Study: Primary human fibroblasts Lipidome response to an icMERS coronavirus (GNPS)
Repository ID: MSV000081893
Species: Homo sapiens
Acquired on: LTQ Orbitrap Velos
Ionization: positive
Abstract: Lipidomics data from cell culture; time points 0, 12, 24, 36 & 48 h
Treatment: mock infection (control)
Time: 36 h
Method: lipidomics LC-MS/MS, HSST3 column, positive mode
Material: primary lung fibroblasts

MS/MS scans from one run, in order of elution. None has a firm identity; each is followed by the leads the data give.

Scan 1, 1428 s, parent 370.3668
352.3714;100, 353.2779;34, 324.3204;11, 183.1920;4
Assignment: Tentative composition C23H48NO2+. Some main peaks are unassigned, so the spectrum may be mixed.

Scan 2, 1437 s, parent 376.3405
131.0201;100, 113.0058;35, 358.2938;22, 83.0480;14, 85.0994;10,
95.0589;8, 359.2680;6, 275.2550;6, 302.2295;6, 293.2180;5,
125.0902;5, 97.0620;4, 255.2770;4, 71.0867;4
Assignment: Tentative composition C21H46NO4+.

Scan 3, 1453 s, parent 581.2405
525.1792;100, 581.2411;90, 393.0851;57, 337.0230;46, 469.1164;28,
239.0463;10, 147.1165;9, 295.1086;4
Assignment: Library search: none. Candidate ion formulas, none certain: C23H42NaO15+ 0.08. Mass differences fit C4H8 to 525.1792. Low-mass fragments fit 147.1165 C11H15+.

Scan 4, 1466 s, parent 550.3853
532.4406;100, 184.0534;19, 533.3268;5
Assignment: Ion formula C28H57NO7P+; adduct and structure open. A better scan would help confirm this. Some main peaks are unassigned, so the spectrum may be mixed.

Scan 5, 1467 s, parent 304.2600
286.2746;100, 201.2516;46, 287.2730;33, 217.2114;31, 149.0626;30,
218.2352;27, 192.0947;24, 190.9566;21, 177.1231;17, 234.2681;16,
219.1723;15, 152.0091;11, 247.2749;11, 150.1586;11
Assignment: Ion formula C18H35NNaO+; adduct and structure open. This ion alone may not settle the call. Some main peaks are unassigned, so the spectrum may be mixed.

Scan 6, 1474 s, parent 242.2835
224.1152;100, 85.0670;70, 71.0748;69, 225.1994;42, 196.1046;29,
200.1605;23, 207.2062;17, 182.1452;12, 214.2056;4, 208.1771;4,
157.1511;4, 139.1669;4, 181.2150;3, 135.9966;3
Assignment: Tentative composition C16H36N+. Some main peaks are unassigned, so the spectrum may be mixed.

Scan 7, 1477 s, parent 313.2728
313.2728;100 [C19H37O3+ precursor], 257.2468;12 [C16H33O2+ (C3H4O lost)], 95.0854;11 [C7H11+], 109.1010;9 [C8H13+], 123.1165;5 [C9H15+],
239.2363;4 [C16H31O+ (C3H6O2 lost)], 97.1010;4 [C7H13+], 137.1321;2 [C10H17+], 103.0751;2 [C5H11O2+], 111.1167;2 [C8H15+],
255.2871;1, 221.2256;1 [C16H29+ (C3H8O3 lost)], 151.1478;1 [C11H19+], 117.0908;1 [C6H13O2+]
Assignment: Likely the lipid MG 16:0 (C19H38O4, [M+H-H2O]+). Confidence 0.74.

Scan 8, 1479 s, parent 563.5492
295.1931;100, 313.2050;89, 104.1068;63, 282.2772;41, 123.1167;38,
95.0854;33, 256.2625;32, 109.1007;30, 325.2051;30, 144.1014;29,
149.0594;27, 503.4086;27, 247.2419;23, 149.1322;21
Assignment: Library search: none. No formula scored well. Low-mass fragments fit 149.1322 C11H17+, 123.1167 C9H15+, 109.1007 C8H13+, 104.1068 C5H14NO+, 95.0854 C7H11+.

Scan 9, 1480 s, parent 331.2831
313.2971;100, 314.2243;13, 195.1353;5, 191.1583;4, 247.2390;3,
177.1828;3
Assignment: Tentative composition C19H39O4+. A better scan would help confirm this. Some main peaks are unassigned, so the spectrum may be mixed.

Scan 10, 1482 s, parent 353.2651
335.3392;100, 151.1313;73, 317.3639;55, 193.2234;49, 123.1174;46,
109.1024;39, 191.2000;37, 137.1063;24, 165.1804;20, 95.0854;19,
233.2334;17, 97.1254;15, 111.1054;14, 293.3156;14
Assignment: Ion formula C19H38NaO4+; adduct and structure open. This ion alone may not settle the call. Some main peaks are unassigned, so the spectrum may be mixed.

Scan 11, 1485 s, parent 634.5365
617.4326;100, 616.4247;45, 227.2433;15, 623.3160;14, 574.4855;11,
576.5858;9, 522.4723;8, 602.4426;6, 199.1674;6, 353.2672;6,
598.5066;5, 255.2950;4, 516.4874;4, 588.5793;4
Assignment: Tentative composition C39H72NO5+. A better scan would help confirm this. Some main peaks are unassigned, so the spectrum may be mixed.

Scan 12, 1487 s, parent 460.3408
387.2507;100 [C24H35O4+ (C4H11N lost)], 443.3537;95, 387.9516;4, 441.5211;3
Assignment: Tentative composition C28H46NO4+. Confidence 0.74.

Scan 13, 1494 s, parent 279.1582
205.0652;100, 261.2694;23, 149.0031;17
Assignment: Ion formula C16H23O4+; adduct and structure open. A better scan would help confirm this. Some main peaks are unassigned, so the spectrum may be mixed.

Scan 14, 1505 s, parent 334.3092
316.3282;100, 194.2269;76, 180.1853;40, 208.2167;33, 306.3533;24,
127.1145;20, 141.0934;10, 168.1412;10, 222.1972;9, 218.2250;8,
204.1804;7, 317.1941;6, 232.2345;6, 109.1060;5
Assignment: Tentative composition C22H40NO+. Some main peaks are unassigned, so the spectrum may be mixed.

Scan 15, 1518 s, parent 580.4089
496.3519;100 [C30H46N3O3+ (C5H8O lost)], 440.2898;55 [C26H38N3O3+], 376.2586;27 [C21H34N3O3+], 524.3472;24 [C31H46N3O4+ (C4H8 lost)], 412.2950;23 [C25H38N3O2+],
291.1934;19, 580.4094;14 [C35H54N3O4+ precursor], 375.2506;10, 356.2321;5 [C21H30N3O2+], 149.0957;3
Assignment: Tentative composition C35H54N3O4+. Confidence 0.61.
